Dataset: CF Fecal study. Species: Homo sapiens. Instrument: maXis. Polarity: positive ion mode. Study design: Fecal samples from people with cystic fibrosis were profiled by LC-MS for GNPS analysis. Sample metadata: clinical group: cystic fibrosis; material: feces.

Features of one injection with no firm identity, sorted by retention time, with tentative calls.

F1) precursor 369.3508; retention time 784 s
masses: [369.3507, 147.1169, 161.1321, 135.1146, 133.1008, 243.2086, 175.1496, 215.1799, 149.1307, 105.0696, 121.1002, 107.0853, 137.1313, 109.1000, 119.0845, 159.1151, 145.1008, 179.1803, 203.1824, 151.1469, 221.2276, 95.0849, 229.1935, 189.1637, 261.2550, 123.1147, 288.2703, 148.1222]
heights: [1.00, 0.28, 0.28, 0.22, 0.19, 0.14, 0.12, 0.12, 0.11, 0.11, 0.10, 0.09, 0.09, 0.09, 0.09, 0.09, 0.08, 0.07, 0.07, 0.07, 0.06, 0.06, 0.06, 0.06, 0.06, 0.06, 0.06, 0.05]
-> Composition C27H45+; not identified further. This scan alone may not settle the call.
Peak assignments: 95.0849: C7H11+ | 105.0696: C8H9+ | 107.0853: C8H11+ | 119.0845: C9H11+ | 121.1002: C9H13+ | 133.1008: C10H13+ | 145.1008: C11H13+ | 147.1169: C11H15+ | 161.1321: C12H17+ | 189.1637: C14H21+ | 215.1799: C16H23+ | 229.1935: C17H25+ | 369.3507: precursor

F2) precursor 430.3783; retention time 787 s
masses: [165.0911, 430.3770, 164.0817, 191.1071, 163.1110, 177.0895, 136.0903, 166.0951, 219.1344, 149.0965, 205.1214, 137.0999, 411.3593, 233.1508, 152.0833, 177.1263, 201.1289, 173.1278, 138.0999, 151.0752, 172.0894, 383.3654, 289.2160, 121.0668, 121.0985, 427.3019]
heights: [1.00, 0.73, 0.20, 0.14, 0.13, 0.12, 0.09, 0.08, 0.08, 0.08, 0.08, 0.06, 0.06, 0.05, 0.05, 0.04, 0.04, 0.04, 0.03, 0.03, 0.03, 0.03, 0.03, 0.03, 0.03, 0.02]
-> Best ion formula, uncertain: C29H49O2+. The selected precursor is its M+1 isotope peak.

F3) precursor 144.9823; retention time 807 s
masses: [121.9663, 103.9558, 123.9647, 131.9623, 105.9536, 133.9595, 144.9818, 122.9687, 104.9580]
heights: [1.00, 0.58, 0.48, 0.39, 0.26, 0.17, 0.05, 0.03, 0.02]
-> Likely inorganic or metal-containing ion.

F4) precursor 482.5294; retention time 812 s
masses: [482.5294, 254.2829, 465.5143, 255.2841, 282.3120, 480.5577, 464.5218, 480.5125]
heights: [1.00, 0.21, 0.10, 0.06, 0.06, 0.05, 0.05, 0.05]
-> Likely inorganic or metal-containing ion. This scan alone may not settle the call.

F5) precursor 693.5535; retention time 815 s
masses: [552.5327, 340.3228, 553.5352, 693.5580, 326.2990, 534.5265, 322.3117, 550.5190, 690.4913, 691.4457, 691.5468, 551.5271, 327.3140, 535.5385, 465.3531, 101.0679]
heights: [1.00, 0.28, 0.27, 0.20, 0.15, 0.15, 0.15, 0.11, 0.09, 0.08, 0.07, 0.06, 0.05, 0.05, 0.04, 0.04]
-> Likely the lipid PE-Cer 35:0;O3 (C37H77N2O7P, [M+H]+).
Peak assignments: 322.3117: C21H40NO+ | 534.5265: C35H68NO2+ | 550.5190: C35H68NO3+ | 552.5327: C35H70NO3+ | 693.5580: precursor

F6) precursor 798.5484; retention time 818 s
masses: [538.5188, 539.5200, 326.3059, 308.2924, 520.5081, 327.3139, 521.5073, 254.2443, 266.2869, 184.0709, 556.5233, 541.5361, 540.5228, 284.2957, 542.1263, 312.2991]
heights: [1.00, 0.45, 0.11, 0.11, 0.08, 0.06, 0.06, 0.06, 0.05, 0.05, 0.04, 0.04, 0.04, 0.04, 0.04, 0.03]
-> Tentatively the lipid PI-Cer 34:0;O3 (C40H80NO12P, [M+H]+).
Peak assignments: 326.3059: C20H40NO2+ | 520.5081: C34H66NO2+ | 521.5073: C38H65+ | 538.5188: C34H68NO3+ | 541.5361: C38H69O+

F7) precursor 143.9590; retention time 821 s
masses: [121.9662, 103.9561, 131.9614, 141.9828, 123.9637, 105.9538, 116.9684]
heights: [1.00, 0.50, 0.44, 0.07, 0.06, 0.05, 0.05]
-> Likely inorganic or metal-containing ion.
